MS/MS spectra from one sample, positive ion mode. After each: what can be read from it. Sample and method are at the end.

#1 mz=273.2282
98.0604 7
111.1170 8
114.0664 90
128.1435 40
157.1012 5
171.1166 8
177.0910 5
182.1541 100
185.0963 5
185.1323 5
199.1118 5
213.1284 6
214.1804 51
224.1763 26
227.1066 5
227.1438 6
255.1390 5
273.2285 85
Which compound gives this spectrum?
Low-mass fragments fit 128.1435 C8H18N+, 114.0664 C4H8N3O+, 98.0604 C5H8NO+. Formula: undetermined. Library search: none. Retention time: 333 s.

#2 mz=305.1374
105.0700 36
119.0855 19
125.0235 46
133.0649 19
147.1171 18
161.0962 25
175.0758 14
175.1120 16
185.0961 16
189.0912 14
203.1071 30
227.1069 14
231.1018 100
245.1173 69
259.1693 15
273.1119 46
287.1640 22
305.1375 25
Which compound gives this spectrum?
Low-mass fragments fit 147.1171 C11H15+, 125.0235 C6H5O3+, 119.0855 C9H11+, 105.0700 C8H9+. Formula: undetermined. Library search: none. Retention time: 547 s.

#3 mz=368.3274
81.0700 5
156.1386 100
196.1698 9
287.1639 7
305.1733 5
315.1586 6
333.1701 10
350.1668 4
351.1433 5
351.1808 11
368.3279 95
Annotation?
Low-mass fragments fit 156.1386 C9H18NO+. Formula: undetermined. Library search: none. Retention time: 409 s.

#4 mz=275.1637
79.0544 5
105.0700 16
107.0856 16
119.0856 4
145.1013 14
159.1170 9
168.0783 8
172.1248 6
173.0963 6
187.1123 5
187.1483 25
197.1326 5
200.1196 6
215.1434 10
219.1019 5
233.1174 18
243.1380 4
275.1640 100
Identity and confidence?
Low-mass fragments fit 159.1170 C12H15+, 119.0856 C9H11+, 107.0856 C8H11+, 105.0700 C8H9+, 79.0544 C6H7+. Formula: undetermined. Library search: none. Retention time: 618 s.

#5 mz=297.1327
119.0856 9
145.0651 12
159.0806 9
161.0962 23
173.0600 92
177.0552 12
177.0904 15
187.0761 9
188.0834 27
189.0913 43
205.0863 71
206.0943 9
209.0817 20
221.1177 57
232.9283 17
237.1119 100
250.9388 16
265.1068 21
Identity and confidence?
Low-mass fragments fit 119.0856 C9H11+. Formula: undetermined. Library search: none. Retention time: 522 s.

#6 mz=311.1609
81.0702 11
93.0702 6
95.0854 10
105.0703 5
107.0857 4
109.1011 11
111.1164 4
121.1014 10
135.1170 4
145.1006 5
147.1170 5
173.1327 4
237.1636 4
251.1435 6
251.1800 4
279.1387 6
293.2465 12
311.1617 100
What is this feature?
Low-mass fragments fit 173.1327 C13H17+, 147.1170 C11H15+, 135.1170 C10H15+, 121.1014 C9H13+, 111.1164 C8H15+, 109.1011 C8H13+, 107.0857 C8H11+, 105.0703 C8H9+, 95.0854 C7H11+, 93.0702 C7H9+, 81.0702 C6H9+. Formula: undetermined. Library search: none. Retention time: 634 s.

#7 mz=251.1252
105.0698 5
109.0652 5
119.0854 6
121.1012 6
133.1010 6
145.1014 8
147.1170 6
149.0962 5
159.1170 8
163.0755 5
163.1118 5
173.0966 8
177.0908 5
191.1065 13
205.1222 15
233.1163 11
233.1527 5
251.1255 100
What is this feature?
Low-mass fragments fit 121.1012 C9H13+, 109.0652 C7H9O+. Formula: undetermined. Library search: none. Retention time: 375 s.

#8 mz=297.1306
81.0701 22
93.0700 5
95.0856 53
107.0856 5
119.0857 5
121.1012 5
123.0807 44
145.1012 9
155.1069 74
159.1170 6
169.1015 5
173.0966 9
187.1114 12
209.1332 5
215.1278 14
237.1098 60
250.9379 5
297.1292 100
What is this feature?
Low-mass fragments fit 169.1015 C13H13+, 159.1170 C12H15+, 155.1069 C9H15O2+, 123.0807 C8H11O+, 121.1012 C9H13+, 119.0857 C9H11+, 107.0856 C8H11+, 95.0856 C7H11+, 93.0700 C7H9+, 81.0701 C6H9+. Formula: undetermined. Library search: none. Retention time: 554 s.

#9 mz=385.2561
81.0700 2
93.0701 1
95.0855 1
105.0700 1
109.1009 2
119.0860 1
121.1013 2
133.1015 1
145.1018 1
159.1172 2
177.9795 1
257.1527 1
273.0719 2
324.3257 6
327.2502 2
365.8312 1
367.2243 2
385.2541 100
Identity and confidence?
Low-mass fragments fit 159.1172 C12H15+, 133.1015 C10H13+, 121.1013 C9H13+, 119.0860 C9H11+, 109.1009 C8H13+, 105.0700 C8H9+, 95.0855 C7H11+, 93.0701 C7H9+, 81.0700 C6H9+. Formula: undetermined. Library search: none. Retention time: 637 s.

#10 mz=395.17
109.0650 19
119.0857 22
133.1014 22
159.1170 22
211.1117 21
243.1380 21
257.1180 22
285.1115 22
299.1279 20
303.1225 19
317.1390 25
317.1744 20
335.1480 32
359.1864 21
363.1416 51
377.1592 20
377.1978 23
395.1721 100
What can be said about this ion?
Low-mass fragments fit 159.1170 C12H15+, 133.1014 C10H13+, 119.0857 C9H11+, 109.0650 C7H9O+. Formula: undetermined. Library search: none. Retention time: 468 s.

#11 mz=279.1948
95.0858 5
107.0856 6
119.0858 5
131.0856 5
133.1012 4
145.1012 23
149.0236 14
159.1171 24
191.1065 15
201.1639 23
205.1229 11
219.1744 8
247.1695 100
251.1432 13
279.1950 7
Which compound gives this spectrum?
Low-mass fragments fit 159.1171 C12H15+, 131.0856 C10H11+, 119.0858 C9H11+, 107.0856 C8H11+, 95.0858 C7H11+. Formula: undetermined. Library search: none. Retention time: 621 s.

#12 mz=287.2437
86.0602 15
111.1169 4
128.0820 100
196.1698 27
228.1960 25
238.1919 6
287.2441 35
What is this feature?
Low-mass fragments fit 128.0820 C5H10N3O+, 86.0602 C4H8NO+. Formula: undetermined. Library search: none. Retention time: 344 s.

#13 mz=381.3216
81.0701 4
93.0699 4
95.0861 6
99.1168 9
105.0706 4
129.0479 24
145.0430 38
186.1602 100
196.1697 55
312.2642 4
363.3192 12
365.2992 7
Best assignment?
Low-mass fragments fit 99.1168 C7H15+, 95.0861 C7H11+. Formula: undetermined. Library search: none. Retention time: 599 s.

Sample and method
Source given for the study: environmental samples
Mass spectrometer: Q Exactive
Method: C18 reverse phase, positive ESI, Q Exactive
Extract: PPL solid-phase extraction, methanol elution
Material: seawater dissolved organic matter
Project: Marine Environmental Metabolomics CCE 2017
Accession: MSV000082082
